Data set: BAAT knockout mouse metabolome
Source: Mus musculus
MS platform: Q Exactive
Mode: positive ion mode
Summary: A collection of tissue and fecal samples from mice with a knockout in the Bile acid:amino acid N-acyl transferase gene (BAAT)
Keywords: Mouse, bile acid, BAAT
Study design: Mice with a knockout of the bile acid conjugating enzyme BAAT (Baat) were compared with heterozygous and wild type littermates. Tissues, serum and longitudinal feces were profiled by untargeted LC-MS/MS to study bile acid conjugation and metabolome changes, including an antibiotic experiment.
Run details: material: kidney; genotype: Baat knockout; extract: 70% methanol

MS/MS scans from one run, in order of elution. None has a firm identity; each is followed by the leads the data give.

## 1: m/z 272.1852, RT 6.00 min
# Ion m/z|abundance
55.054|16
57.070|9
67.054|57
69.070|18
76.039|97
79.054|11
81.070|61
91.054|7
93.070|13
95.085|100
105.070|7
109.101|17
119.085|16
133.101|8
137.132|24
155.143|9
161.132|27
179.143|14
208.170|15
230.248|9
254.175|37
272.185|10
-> Precursor loses H2O to 254.175, CH2O2 + H2O to 208.170. Tentatively the lipid FA 12:1;O amide of glycine (C14H25NO4, [M+H]+). Confidence 0.65.

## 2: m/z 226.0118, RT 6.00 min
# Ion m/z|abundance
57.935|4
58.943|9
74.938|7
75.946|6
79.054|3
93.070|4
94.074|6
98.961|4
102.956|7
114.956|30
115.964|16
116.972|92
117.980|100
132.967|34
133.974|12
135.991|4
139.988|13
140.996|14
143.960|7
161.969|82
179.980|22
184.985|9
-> Reads as inorganic or metal-containing ion. Confidence 0.80.

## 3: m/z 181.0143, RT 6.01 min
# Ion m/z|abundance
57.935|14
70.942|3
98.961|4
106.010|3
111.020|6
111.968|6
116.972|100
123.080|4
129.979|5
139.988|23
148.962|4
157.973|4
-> Reads as inorganic or metal-containing ion. Confidence 0.80.

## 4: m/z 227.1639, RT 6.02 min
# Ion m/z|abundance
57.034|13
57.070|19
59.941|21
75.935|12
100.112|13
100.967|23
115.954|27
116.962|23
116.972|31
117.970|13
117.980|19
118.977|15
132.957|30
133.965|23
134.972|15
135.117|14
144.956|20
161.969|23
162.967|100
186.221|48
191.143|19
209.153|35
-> Precursor loses H2O to 209.153, 2 H2O to 191.143. Likely formula C13H22O3 ([M+H]+, ion C13H23O3+). Some main peaks are unassigned, so the spectrum may be mixed.

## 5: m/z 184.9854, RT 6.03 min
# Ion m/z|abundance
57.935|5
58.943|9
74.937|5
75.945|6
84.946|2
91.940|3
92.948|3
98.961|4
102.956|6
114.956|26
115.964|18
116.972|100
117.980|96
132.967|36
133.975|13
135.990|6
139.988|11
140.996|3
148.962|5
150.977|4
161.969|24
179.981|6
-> Reads as inorganic or metal-containing ion. Confidence 0.80.

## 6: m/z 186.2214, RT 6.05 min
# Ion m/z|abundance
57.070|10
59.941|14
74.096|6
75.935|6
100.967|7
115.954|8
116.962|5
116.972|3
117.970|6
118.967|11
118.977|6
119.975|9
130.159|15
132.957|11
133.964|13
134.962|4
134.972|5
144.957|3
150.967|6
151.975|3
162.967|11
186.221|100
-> Precursor loses C4H8 to 130.159. The ion is C12H28N+.

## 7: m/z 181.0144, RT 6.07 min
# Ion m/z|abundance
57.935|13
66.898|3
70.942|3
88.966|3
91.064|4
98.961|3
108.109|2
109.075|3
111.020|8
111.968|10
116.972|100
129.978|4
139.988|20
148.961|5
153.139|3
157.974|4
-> Reads as inorganic or metal-containing ion. Confidence 0.80.

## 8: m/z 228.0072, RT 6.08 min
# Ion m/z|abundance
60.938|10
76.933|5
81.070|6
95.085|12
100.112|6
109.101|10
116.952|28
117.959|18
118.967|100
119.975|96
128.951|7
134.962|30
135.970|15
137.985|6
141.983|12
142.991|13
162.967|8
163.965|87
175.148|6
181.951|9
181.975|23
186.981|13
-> Reads as inorganic or metal-containing ion. Confidence 0.80.
